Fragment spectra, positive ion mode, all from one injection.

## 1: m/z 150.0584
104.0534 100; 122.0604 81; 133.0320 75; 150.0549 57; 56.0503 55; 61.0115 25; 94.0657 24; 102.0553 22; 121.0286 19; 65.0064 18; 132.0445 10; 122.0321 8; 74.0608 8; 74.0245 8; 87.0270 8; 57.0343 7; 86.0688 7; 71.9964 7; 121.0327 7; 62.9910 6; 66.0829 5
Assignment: Mass differences fit NH3 to 133.0320, CH2O2 to 104.0534, CH4S to 102.0553. By mass alone: 102.0553 C4H8NO2+, 74.0608 C3H8NO+, 74.0245 C2H4NO2+. Elutes at 7.6 min. CE 35.

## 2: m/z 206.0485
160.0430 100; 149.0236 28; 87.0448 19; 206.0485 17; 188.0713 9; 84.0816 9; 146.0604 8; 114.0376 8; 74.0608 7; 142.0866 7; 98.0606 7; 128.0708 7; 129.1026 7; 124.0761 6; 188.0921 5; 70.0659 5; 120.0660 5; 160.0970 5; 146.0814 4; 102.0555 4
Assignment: Ion C7H12NO4S+, likely [M+H]+ of C7H11NO4S; structure open. Likely class: Carboxylic acids and derivatives. (p = 0.73) The spectrum may be mixed. Elutes at 7.9 min. CE 35.
Candidates for C7H11NO4S [M+H]+, with the chance of each: Telmesteine, CCOC(=O)N1CSCC1C(=O)O 19% | 1,4-thiazepane-3,5-dicarboxylic acid, O=C(O)C1CCSCC(C(=O)O)N1 7% | other 74%
Peak assignments: 70.0659 = C4H8N+ | 74.0608 = C3H8NO+ | 84.0816 = C5H10N+ | 87.0448 = C4H7O2+ | 98.0606 = C5H8NO+ | 102.0555 = C4H8NO2+ | 114.0376 = C5H8NS+ (C2H4O4 lost) | 120.0660 = C4H10NO3+ (C3H2OS lost) | 124.0761 = C7H10NO+ (H2O3S lost) | 128.0708 = C6H10NO2+ (CH2O2S lost) | 142.0866 = C7H12NO2+ (O2S lost) | 146.0814 = C6H12NO3+ (COS lost) | 160.0430 = C6H10NO2S+ (CH2O2 lost) | 206.0485 = C7H12NO4S+ (precursor)

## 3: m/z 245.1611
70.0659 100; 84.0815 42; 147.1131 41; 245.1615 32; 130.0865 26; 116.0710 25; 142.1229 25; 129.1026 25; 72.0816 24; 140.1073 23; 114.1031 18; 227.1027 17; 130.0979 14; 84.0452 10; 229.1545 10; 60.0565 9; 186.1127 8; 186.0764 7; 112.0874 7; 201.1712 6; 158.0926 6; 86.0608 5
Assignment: Ion C10H21N4O3+, likely [M+H]+ of C10H20N4O3; structure open. Likely class: Carboxylic acids and derivatives. (p = 0.79) The spectrum may be mixed. Elutes at 7.9 min. CE 35.
Peak assignments: 70.0659 = C4H8N+ | 72.0816 = C4H10N+ | 84.0452 = C4H6NO+ | 84.0815 = C5H10N+ | 86.0608 = C4H8NO+ | 112.0874 = C5H10N3+ | 114.1031 = C5H12N3+ | 116.0710 = C5H10NO2+ | 129.1026 = C6H13N2O+ | 130.0865 = C6H12NO2+ | 130.0979 = C5H12N3O+ | 140.1073 = C8H14NO+ | 142.1229 = C8H16NO+ | 147.1131 = C6H15N2O2+ (C4H6N2O lost) | 158.0926 = C6H12N3O2+ (C4H9NO lost) | 186.1127 = C9H16NO3+ (CH5N3 lost) | 201.1712 = C9H21N4O+ (CO2 lost) | 245.1615 = C10H21N4O3+ (precursor)

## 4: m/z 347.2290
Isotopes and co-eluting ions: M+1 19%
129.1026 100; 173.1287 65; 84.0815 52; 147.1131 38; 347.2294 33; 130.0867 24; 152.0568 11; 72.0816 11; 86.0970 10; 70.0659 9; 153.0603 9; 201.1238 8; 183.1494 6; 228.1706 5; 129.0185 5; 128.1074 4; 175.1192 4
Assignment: Tentatively serylisoleucyllysine, CCC(C)C(NC(=O)C(N)CO)C(=O)NC(CCCCN)C(=O)O or a related isomer (C15H30N4O5, [M+H]+). Likely class: Polypeptides. (p = 0.52). Elutes at 7.8 min. CE 35.
Candidates for C15H30N4O5 [M+H]+, with the chance of each: isoleucylseryllysine, CCC(C)C(N)C(=O)NC(CO)C(=O)NC(CCCCN)C(=O)O 13% | Leu-Ser-Lys, CC(C)CC(N)C(=O)NC(CO)C(=O)NC(CCCCN)C(=O)O 9% | serylisoleucyllysine, CCC(C)C(NC(=O)C(N)CO)C(=O)NC(CCCCN)C(=O)O 6% | serylleucyllysine, CC(C)CC(NC(=O)C(N)CO)C(=O)NC(CCCCN)C(=O)O 5% | other 67%
Peak assignments: 70.0659 = C4H8N+ | 72.0816 = C4H10N+ | 84.0815 = C5H10N+ | 86.0970 = C5H12N+ | 128.1074 = C7H14NO+ | 129.0185 = C5H5O4+ | 129.1026 = C6H13N2O+ | 130.0867 = C6H12NO2+ | 147.1131 = C6H15N2O2+ | 152.0568 = C4H10NO5+ | 173.1287 = C8H17N2O2+ | 175.1192 = C6H15N4O2+ | 183.1494 = C10H19N2O+ | 201.1238 = C9H17N2O3+ | 228.1706 = C11H22N3O2+ | 347.2294 = C15H31N4O5+ (precursor)

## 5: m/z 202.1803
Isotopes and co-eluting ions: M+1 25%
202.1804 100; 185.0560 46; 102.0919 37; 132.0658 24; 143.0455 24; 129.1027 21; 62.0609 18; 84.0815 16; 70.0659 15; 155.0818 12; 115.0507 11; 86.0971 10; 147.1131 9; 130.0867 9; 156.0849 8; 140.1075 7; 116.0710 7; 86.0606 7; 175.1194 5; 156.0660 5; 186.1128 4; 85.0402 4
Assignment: Tentative composition C11H24NO2+. Elutes at 7.6 min. CE 35.

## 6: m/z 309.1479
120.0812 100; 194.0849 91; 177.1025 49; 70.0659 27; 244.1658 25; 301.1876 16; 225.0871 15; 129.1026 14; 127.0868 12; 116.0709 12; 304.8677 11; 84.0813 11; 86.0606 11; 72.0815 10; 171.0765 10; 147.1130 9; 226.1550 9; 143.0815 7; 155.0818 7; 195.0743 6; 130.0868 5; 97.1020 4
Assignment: Ranked ion formulas (unconfirmed): C12H25N2O5S+, score 0.54. If right, neutral C12H24N2O5S, [M+H]+. Assuming C12H25N2O5S+: fragment formulas: 194.0849 C7H16NO3S+, 177.1025 C10H13N2O+, 171.0765 C7H11N2O3+, 155.0818 C7H11N2O2+, 147.1130 C6H15N2O2+, 143.0815 C6H11N2O2+, 130.0868 C6H12NO2+, 129.1026 C6H13N2O+, 127.0868 C6H11N2O+, 120.0812 C8H10N+, 116.0709 C5H10NO2+, 97.1020 C7H13+, 86.0606 C4H8NO+, 84.0813 C5H10N+, 72.0815 C4H10N+, 70.0659 C4H8N+. The spectrum may be mixed. Elutes at 7.4 min. CE 35.

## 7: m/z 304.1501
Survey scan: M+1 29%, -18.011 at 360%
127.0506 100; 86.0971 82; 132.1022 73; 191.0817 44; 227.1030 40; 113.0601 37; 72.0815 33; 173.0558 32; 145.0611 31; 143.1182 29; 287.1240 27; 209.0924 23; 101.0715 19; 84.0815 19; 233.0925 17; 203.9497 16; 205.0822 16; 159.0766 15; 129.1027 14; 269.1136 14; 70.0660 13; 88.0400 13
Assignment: Tentative composition C12H22N3O6+. (p = 0.83). Elutes at 7.5 min. CE 35.
Candidates for C12H21N3O6 [M+H]+, with the chance of each: Asp-Gly-Ile, CCC(C)C(NC(=O)CNC(=O)C(N)CC(=O)O)C(=O)O 12% | Gly-Asp-Ile, CCC(C)C(NC(=O)C(CC(=O)O)NC(=O)CN)C(=O)O 10% | Asp-Gly-Leu, CC(C)CC(NC(=O)CNC(=O)C(N)CC(=O)O)C(=O)O 8% | Gly-Asp-Leu, CC(C)CC(NC(=O)C(CC(=O)O)NC(=O)CN)C(=O)O 7% | other 63%
Peak assignments: 70.0660 = C4H8N+ | 72.0815 = C4H10N+ | 84.0815 = C5H10N+ | 86.0971 = C5H12N+ | 88.0400 = C3H6NO2+ | 101.0715 = C4H9N2O+ | 113.0601 = C6H9O2+ | 127.0506 = C5H7N2O2+ | 129.1027 = C6H13N2O+ | 132.1022 = C6H14NO2+ | 143.1182 = C7H15N2O+ | 145.0611 = C5H9N2O3+ | 159.0766 = C6H11N2O3+ | 173.0558 = C6H9N2O4+ | 191.0817 = C10H11N2O2+ | 205.0822 = C7H13N2O5+ (C5H9NO lost) | 209.0924 = C10H13N2O3+ (C2H9NO3 lost) | 227.1030 = C10H15N2O4+ (C2H7NO2 lost) | 233.0925 = C12H13N2O3+ (H9NO3 lost) | 269.1136 = C12H17N2O5+ (H2O + NH3 lost) | 287.1240 = C12H19N2O6+ (NH3 lost)

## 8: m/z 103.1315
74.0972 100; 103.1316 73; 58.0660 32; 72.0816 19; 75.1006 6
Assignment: [M+H]+ of C6H15N; best candidate, uncertain: Triethylamine, CCN(CC)CC. Likely class: Organonitrogen compounds. The selected precursor is its M+1 isotope peak. (p = 0.68). Elutes at 7.4 min. CE 35.

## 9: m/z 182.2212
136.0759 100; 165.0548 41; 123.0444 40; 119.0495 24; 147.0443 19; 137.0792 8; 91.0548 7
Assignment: No confident match or formula. The spectrum may be mixed. Elutes at 7.7 min. CE 35.

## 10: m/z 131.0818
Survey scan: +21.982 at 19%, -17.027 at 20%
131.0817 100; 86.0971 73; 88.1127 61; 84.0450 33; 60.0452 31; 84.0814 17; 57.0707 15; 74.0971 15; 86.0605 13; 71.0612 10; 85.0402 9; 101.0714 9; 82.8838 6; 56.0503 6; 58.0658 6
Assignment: Composition C5H11N2O2+; not identified further. Elutes at 8.1 min. CE 35.

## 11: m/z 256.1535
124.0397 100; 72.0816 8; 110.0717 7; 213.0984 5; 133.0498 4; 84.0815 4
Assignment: By mass alone: 124.0397 C6H6NO2+, 110.0717 C5H8N3+, 72.0816 C4H10N+. The spectrum may be mixed. Elutes at 8.2 min. CE 35.

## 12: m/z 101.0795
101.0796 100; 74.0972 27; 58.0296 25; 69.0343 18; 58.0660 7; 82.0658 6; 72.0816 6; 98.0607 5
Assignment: Unknown. Elutes at 7.4 min. CE 35.

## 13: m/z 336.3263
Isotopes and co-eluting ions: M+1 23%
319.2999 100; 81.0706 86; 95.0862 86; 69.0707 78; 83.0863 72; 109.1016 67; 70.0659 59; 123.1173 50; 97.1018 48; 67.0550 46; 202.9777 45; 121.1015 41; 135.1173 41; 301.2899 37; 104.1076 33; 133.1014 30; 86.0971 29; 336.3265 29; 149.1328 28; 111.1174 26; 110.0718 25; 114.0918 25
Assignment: A weak lead: FA 22:2 amide, C22H41NO, [M+H]+. (p = 0.89). Elutes at 8.2 min. CE 35.
Peak assignments: 67.0550 = C5H7+ | 69.0707 = C5H9+ | 70.0659 = C4H8N+ | 81.0706 = C6H9+ | 83.0863 = C6H11+ | 86.0971 = C5H12N+ | 95.0862 = C7H11+ | 97.1018 = C7H13+ | 104.1076 = C5H14NO+ | 109.1016 = C8H13+ | 111.1174 = C8H15+ | 114.0918 = C6H12NO+ | 121.1015 = C9H13+ | 123.1173 = C9H15+ | 133.1014 = C10H13+ | 135.1173 = C10H15+ | 149.1328 = C11H17+ | 301.2899 = C22H37+ (H2O + NH3 lost) | 319.2999 = C22H39O+ (NH3 lost) | 336.3265 = C22H42NO+ (precursor)

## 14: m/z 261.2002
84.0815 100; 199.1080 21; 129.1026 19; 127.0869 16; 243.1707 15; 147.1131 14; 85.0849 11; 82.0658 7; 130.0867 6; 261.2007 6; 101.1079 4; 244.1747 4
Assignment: Tentatively H-Lys-Leu-OH, CC(C)CC(NC(=O)C(N)CCCCN)C(=O)O or a related isomer (C12H25N3O3, [M+H]+). Likely class: Carboxylic acids and derivatives. The selected precursor is its M+1 isotope peak. (p = 0.54) The spectrum may be mixed. Elutes at 7.7 min. CE 35.

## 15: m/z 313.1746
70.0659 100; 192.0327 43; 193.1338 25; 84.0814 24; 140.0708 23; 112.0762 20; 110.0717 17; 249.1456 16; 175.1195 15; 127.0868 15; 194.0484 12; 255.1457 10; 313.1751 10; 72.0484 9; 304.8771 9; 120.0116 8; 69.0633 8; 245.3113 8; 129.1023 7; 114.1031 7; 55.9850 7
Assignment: By mass alone: 140.0708 C7H10NO2+, 129.1023 C6H13N2O+, 127.0868 C6H11N2O+, 114.1031 C5H12N3+, 112.0762 C6H10NO+, 110.0717 C5H8N3+, 84.0814 C5H10N+, 70.0659 C4H8N+. Possible markers: 110.0717 (histidine immonium), 84.0814 (lysine or pipecolate immonium), 70.0659 (proline immonium). Elutes at 7.8 min. CE 35.

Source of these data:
Species: Bacteroides fragilis
MS platform: Thermo Q-Exactive HF
Material: microbial cells
Time: 24 h
Treatment: 13C-labelled inulin tracer
Method: HILIC-HRMS
Strain: ATCC 25285
Sample metadata: sample source: Bacteroides fragilis cells
Study: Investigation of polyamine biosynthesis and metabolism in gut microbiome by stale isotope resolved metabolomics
